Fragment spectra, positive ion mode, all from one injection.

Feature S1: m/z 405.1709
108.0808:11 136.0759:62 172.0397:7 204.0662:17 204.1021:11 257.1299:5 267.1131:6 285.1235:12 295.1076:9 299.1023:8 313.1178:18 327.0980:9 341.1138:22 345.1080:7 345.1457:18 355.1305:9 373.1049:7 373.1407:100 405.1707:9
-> Small ions: 136.0759 C8H10NO+, 108.0808 C7H10N+. No formula scored well. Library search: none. Retention time: 2.7 min.

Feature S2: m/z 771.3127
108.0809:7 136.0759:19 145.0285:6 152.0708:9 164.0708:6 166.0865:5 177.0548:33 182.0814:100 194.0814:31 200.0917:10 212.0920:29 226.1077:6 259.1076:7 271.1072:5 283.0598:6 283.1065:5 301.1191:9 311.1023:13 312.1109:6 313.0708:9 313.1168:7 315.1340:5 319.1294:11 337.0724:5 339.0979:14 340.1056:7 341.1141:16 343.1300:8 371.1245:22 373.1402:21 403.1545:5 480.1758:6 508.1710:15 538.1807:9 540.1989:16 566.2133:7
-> Small ions: 152.0708 C8H10NO2+, 136.0759 C8H10NO+, 108.0809 C7H10N+. No formula scored well. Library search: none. Retention time: 2.7 min.

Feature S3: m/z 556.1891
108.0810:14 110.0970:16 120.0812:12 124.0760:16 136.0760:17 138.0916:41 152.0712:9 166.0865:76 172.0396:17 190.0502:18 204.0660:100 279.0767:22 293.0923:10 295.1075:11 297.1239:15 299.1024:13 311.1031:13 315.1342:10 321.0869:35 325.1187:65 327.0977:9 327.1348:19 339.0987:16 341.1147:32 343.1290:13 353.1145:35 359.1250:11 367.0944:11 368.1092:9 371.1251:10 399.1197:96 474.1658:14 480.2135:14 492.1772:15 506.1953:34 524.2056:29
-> Small ions: 152.0712 C8H10NO2+, 138.0916 C8H12NO+, 136.0760 C8H10NO+, 124.0760 C7H10NO+, 120.0812 C8H10N+, 110.0970 C7H12N+, 108.0810 C7H10N+. No formula scored well. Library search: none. Retention time: 2.7 min.

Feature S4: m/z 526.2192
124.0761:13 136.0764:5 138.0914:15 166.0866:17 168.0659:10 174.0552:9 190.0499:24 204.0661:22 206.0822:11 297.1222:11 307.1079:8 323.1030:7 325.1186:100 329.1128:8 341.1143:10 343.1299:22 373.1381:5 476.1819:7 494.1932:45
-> Likely formula C27H31N3O8 ([M+H]+, ion C27H32N3O8+). Retention time: 2.7 min.
Annotated peaks: 124.0761 C7H10NO+ | 136.0764 C8H10NO+ | 138.0914 C8H12NO+ | 166.0866 C9H12NO2+ | 168.0659 C8H10NO3+ | 174.0552 C10H8NO2+ | 190.0499 C10H8NO3+ | 204.0661 C11H10NO3+ | 206.0822 C11H12NO3+ | 297.1222 C14H19NO6+• | 307.1079 C18H15N2O3+ | 323.1030 C18H15N2O4+ | 325.1186 C18H17N2O4+ | 329.1128 C17H17N2O5+ (loss of C10H15NO3) | 341.1143 C18H17N2O5+ (loss of C9H15NO3) | 343.1299 C18H19N2O5+ (loss of C9H13NO3) | 476.1819 C26H26N3O6+ (loss of CH6O2) | 494.1932 C26H28N3O7+ (loss of CH4O)

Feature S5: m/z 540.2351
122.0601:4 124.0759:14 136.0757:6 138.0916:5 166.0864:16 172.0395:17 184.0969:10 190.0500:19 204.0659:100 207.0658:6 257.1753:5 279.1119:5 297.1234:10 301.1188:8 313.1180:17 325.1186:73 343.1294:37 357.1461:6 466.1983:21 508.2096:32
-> Tentative composition C28H34N3O8+. Retention time: 2.7 min.
Annotated peaks: 122.0601 C7H8NO+ | 124.0759 C7H10NO+ | 136.0757 C8H10NO+ | 138.0916 C8H12NO+ | 166.0864 C9H12NO2+ | 172.0395 C10H6NO2+ | 184.0969 C9H14NO3+ | 190.0500 C10H8NO3+ | 204.0659 C11H10NO3+ | 207.0658 C11H11O4+ | 257.1753 C14H25O4+ | 297.1234 C17H17N2O3+ | 301.1188 C16H17N2O4+ | 313.1180 C17H17N2O4+ | 325.1186 C18H17N2O4+ | 343.1294 C18H19N2O5+ (loss of C10H15NO3) | 357.1461 C19H21N2O5+ (loss of C9H13NO3) | 466.1983 C25H28N3O6+ (loss of C3H6O2) | 508.2096 C27H30N3O7+ (loss of CH4O)

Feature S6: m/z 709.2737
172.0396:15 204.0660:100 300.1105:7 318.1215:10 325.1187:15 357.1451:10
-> Tentative composition C35H41N4O12+. Retention time: 2.9 min.
Annotated peaks: 172.0396 C10H6NO2+ | 204.0660 C11H10NO3+ | 318.1215 C16H18N2O5+• | 325.1187 C18H17N2O4+ | 357.1451 C19H21N2O5+
Chance of each structure for C35H40N4O12 [M+H]+: 0.12 COC(=O)C1C(=O)c2c([nH]c(Cc3[nH]c(C=O)c(C)c3CCO)c2C)C1c1[nH]c(CC2NC(=O)C(C(O)CO)=C2C(=O)O)c(C)c1CCC(=O)O (in silico) | 0.88 other

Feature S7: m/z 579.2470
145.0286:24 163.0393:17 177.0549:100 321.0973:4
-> Tentative composition C29H39O12+. Retention time: 2.9 min.
Annotated peaks: 145.0286 C9H5O2+ | 163.0393 C9H7O3+ | 177.0549 C10H9O3+ | 321.0973 C16H17O7+

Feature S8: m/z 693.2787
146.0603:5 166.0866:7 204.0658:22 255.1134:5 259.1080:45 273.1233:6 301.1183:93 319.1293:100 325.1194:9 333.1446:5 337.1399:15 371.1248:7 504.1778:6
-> Tentative composition C35H41N4O11+. Retention time: 2.8 min.
Annotated peaks: 146.0603 C9H8NO+ | 166.0866 C9H12NO2+ | 204.0658 C11H10NO3+ | 255.1134 C15H15N2O2+ | 259.1080 C14H15N2O3+ | 273.1233 C15H17N2O3+ | 301.1183 C16H17N2O4+ | 319.1293 C16H19N2O5+ | 325.1194 C18H17N2O4+ | 333.1446 C17H21N2O5+ | 337.1399 C16H21N2O6+ | 371.1248 C19H19N2O6+ | 504.1778 C27H26N3O7+ (loss of C8H15NO4)

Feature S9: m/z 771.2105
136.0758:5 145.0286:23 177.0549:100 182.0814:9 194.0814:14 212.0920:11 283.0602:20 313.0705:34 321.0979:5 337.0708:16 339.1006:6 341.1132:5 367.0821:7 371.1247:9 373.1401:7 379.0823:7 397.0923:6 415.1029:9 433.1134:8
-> Composition C37H39O18+; not identified further. Class: Flavonoids. A better scan would help confirm this. Retention time: 2.7 min.
Annotated peaks: 145.0286 C9H5O2+ | 177.0549 C10H9O3+ | 283.0602 C16H11O5+ | 313.0705 C17H13O6+ | 321.0979 C16H17O7+ | 337.0708 C19H13O6+ | 339.1006 C23H15O3+ | 367.0821 C20H15O7+ | 379.0823 C21H15O7+ | 397.0923 C21H17O8+ | 415.1029 C21H19O9+ | 433.1134 C21H21O10+

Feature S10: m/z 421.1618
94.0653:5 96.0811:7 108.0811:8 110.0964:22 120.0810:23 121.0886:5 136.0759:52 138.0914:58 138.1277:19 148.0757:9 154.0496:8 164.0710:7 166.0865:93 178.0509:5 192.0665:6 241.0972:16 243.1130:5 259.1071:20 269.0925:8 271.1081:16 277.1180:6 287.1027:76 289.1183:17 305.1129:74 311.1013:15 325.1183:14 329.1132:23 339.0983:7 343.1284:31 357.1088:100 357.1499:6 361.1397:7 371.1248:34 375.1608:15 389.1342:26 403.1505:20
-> Likely formula C20H24N2O8 ([M+H]+, ion C20H25N2O8+). Retention time: 2.8 min.
Annotated peaks: 94.0653 C6H8N+ | 96.0811 C6H10N+ | 108.0811 C7H10N+ | 110.0964 C7H12N+ | 120.0810 C8H10N+ | 136.0759 C8H10NO+ | 138.0914 C8H12NO+ | 138.1277 C9H16N+ | 148.0757 C9H10NO+ | 154.0496 C7H8NO3+ | 164.0710 C9H10NO2+ | 166.0865 C9H12NO2+ | 178.0509 C9H8NO3+ | 192.0665 C10H10NO3+ | 241.0972 C14H13N2O2+ (loss of C6H12O6) | 243.1130 C14H15N2O2+ (loss of C6H10O6) | 259.1071 C14H15N2O3+ (loss of C6H10O5) | 269.0925 C15H13N2O3+ (loss of C5H12O5) | 271.1081 C15H15N2O3+ (loss of C5H10O5) | 277.1180 C14H17N2O4+ (loss of C6H8O4) | 287.1027 C15H15N2O4+ (loss of C5H10O4) | 289.1183 C15H17N2O4+ (loss of C5H8O4) | 305.1129 C15H17N2O5+ (loss of C5H8O3) | 311.1013 C14H17NO7+• | 325.1183 C18H17N2O4+ (loss of C2H8O4) | 329.1132 C17H17N2O5+ (loss of C3H8O3) | 339.0983 C18H15N2O5+ (loss of C2H10O3) | 343.1284 C18H19N2O5+ (loss of C2H6O3) | 357.1088 C18H17N2O6+ (loss of C2H8O2) | 361.1397 C18H21N2O6+ (loss of C2H4O2) | 371.1248 C19H19N2O6+ (loss of CH6O2) | 389.1342 C19H21N2O7+ (loss of CH4O) | 403.1505 C20H23N2O7+ (loss of H2O)

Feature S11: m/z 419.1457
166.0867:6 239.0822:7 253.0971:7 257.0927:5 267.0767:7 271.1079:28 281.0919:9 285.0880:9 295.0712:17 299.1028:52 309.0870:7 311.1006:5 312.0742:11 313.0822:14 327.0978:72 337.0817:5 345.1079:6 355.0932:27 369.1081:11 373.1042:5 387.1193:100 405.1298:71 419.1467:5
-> Tentative composition C20H23N2O8+. Retention time: 3.0 min.
Annotated peaks: 166.0867 C9H12NO2+ | 239.0822 C14H11N2O2+ (loss of C6H12O6) | 253.0971 C15H13N2O2+ (loss of C5H10O6) | 257.0927 C14H13N2O3+ (loss of C6H10O5) | 267.0767 C15H11N2O3+ (loss of C5H12O5) | 271.1079 C15H15N2O3+ (loss of C5H8O5) | 281.0919 C16H13N2O3+ (loss of C4H10O5) | 285.0880 C15H13N2O4+ (loss of C5H10O4) | 299.1028 C16H15N2O4+ (loss of C4H8O4) | 309.0870 C17H13N2O4+ (loss of C3H10O4) | 312.0742 C16H12N2O5+• | 313.0822 C16H13N2O5+ (loss of C4H10O3) | 327.0978 C17H15N2O5+ (loss of C3H8O3) | 337.0817 C18H13N2O5+ (loss of C2H10O3) | 345.1079 C17H17N2O6+ (loss of C3H6O2) | 355.0932 C18H15N2O6+ (loss of C2H8O2) | 369.1081 C19H17N2O6+ (loss of CH6O2) | 373.1042 C18H17N2O7+ (loss of C2H6O) | 387.1193 C19H19N2O7+ (loss of CH4O) | 405.1298 C19H21N2O8+ (loss of CH2) | 419.1467 C20H23N2O8+ precursor

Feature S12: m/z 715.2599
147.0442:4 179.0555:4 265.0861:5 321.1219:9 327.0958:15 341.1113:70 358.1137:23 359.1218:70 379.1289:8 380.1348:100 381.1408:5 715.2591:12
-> Tentative composition C35H40N4NaO11+. Retention time: 2.8 min.
Annotated peaks: 147.0442 C9H7O2+ | 179.0555 C6H11O6+ | 265.0861 C17H13O3+ | 321.1219 C17H18N2NaO3+ | 327.0958 C15H16N2NaO5+ | 358.1137 C15H20NO9+ | 379.1289 C21H19N2O5+ | 380.1348 C18H22NO8+ | 715.2591 C35H40N4NaO11+ precursor

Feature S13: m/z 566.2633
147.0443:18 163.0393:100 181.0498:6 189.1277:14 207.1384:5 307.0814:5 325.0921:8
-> Tentatively CC(=O)C=CC1=C(C)C(O)C(OC2OC(COC(=O)C=Cc3ccc(O)c(O)c3)C(O)C(O)C2O)CC1(C)C or a related isomer (C28H36O11, [M+NH4]+). Retention time: 2.9 min.
Annotated peaks: 147.0443 C9H7O2+ | 163.0393 C9H7O3+ | 181.0498 C9H9O4+ | 189.1277 C13H17O+ | 207.1384 C13H19O2+ | 307.0814 C15H15O7+ | 325.0921 C15H17O8+
Chance of each structure for C28H36O11 [M+NH4]+: 0.27 CC(=O)C=CC1=C(C)C(O)C(OC2OC(COC(=O)C=Cc3ccc(O)c(O)c3)C(O)C(O)C2O)CC1(C)C | 0.25 CC1=CC(=O)CC(C)(C)C1(O)C=CC(C)OC1OC(COC(=O)C=Cc2ccc(O)c(O)c2)C(O)C(O)C1O | 0.48 other

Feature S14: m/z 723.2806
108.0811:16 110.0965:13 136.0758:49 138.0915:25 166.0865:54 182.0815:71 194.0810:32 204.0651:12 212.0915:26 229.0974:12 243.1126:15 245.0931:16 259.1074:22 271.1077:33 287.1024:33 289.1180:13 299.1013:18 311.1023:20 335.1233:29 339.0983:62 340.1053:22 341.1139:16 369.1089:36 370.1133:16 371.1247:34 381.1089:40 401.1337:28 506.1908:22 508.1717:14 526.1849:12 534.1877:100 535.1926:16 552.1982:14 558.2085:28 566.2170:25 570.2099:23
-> Small ions: 138.0915 C8H12NO+, 136.0758 C8H10NO+, 110.0965 C7H12N+, 108.0811 C7H10N+. No formula scored well. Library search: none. Retention time: 2.9 min.

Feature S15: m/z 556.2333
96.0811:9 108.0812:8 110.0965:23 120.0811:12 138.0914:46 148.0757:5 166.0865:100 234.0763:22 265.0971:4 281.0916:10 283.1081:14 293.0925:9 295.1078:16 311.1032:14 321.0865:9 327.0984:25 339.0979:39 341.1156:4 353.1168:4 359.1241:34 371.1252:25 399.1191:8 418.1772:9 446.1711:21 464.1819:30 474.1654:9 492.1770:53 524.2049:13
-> Small ions: 138.0914 C8H12NO+, 120.0811 C8H10N+, 110.0965 C7H12N+, 108.0812 C7H10N+, 96.0811 C6H10N+. No formula scored well. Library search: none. Retention time: 2.9 min.

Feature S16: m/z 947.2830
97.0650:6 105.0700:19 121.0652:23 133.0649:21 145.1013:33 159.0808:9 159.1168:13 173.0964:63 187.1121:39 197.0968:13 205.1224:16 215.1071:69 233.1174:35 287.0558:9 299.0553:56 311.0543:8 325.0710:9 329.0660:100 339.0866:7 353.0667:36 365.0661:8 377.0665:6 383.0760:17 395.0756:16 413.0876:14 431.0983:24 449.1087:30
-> Small ions: 159.1168 C12H15+, 145.1013 C11H13+, 121.0652 C8H9O+, 105.0700 C8H9+, 97.0650 C6H9O+. No formula scored well. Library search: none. Retention time: 3.0 min.

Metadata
Species: Cucumis melo (melon)
Acquired on: Q Exactive
Material: leaves
Treatment: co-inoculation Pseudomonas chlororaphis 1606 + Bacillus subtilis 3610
Time: 5 days
Dataset: bacterized leaves
Keywords: Leaves changes after bacterization
